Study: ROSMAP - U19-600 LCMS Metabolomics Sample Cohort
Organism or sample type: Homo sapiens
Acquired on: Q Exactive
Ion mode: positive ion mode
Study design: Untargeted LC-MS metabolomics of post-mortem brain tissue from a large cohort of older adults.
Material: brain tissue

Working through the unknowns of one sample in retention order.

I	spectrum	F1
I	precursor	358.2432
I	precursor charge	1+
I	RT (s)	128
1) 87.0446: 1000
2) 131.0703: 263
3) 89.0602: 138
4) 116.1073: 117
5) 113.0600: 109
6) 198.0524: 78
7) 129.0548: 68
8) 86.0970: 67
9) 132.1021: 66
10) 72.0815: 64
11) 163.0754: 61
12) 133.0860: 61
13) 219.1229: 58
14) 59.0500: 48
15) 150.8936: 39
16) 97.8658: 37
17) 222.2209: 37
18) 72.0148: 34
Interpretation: Small ions: 133.0860 C6H13O3+, 132.1021 C6H14NO2+, 131.0703 C6H11O3+, 129.0548 C6H9O3+, 116.1073 C6H14NO+, 113.0600 C6H9O2+, 89.0602 C4H9O2+, 87.0446 C4H7O2+, 86.0970 C5H12N+. Formula: undetermined. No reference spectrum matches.

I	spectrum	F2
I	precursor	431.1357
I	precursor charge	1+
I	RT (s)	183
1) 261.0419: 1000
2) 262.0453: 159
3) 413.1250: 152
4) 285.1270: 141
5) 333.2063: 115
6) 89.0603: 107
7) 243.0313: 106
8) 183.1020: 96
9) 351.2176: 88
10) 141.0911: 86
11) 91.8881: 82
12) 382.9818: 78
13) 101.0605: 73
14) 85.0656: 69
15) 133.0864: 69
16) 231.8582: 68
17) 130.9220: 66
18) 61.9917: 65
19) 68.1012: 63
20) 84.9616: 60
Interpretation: Mass differences fit H2O to 413.1250. Small ions: 141.0911 C8H13O2+, 133.0864 C6H13O3+, 89.0603 C4H9O2+. Ranked ion formulas (unconfirmed): C23H19N4O5+ 0.11. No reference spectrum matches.

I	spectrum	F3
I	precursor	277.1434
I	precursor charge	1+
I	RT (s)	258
1) 80.9484: 1000
2) 171.1377: 703
3) 219.0572: 667
4) 81.0705: 505 = C6H9+
5) 277.1438: 402 = precursor
6) 149.0236: 326 = C8H5O3+
7) 164.9302: 325
8) 93.0705: 287 = C7H9+
9) 95.0862: 277 = C7H11+
10) 195.1170: 273 = C15H15+ (CH6O4 lost)
11) 121.1016: 226 = C9H13+
12) 67.0550: 217 = C5H7+
13) 57.0707: 202 = C4H9+
14) 109.1017: 185 = C8H13+
15) 90.9772: 182
16) 213.9232: 174
17) 213.1273: 170 = C15H17O+ (CH2O2 + H2O lost)
18) 137.0960: 142 = C9H13O+
19) 157.0501: 139 = C7H9O4+
20) 119.0859: 136 = C9H11+
21) 149.0601: 125 = C9H9O2+
22) 107.0860: 116 = C8H11+
23) 64.9782: 111
24) 79.0549: 111 = C6H7+
25) 113.0599: 109 = C6H9O2+
26) 55.0551: 107 = C4H7+
27) 261.2234: 106
28) 145.0652: 106 = C10H9O+
Interpretation: Likely formula C16H20O4 ([M+H]+, ion C16H21O4+). A better scan would help confirm this.

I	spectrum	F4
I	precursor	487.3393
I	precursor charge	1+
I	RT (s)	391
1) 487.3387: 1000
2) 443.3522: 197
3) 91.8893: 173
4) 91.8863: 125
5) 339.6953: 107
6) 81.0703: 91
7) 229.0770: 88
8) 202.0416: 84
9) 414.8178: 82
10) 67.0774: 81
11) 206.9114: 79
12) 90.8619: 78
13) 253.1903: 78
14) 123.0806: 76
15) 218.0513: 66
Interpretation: Ion formula C25H52KO6+; adduct and structure open. Another ion of the same compound would help confirm this.

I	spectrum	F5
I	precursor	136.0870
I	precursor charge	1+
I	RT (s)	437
1) 136.0869: 1000 = precursor
2) 111.0556: 546
3) 95.0609: 500 = C5H7N2+ (C2H3N lost)
4) 96.0562: 347 = C4H6N3+ (C3H4 lost)
5) 109.0763: 345 = C6H9N2+ (HCN lost)
6) 96.0687: 276
7) 93.0453: 134 = C5H5N2+ (C2H5N lost)
8) 55.0425: 133
9) 54.0347: 133 = C3H4N+ (C4H6N2 lost)
10) 68.0502: 131 = C4H6N+ (C3H4N2 lost)
11) 120.0446: 123
12) 69.0453: 93 = C3H5N2+ (C4H5N lost)
13) 97.0400: 89
14) 97.0765: 84 = C5H9N2+ (C2HN lost)
15) 134.0714: 72
16) 83.0608: 63 = C4H7N2+ (C3H3N lost)
17) 94.0656: 60 = C6H8N+ (CH2N2 lost)
18) 108.0562: 59 = C5H6N3+ (C2H4 lost)
19) 100.9441: 53
20) 77.0090: 48
Interpretation: Ion formula C7H10N3+; adduct and structure open.
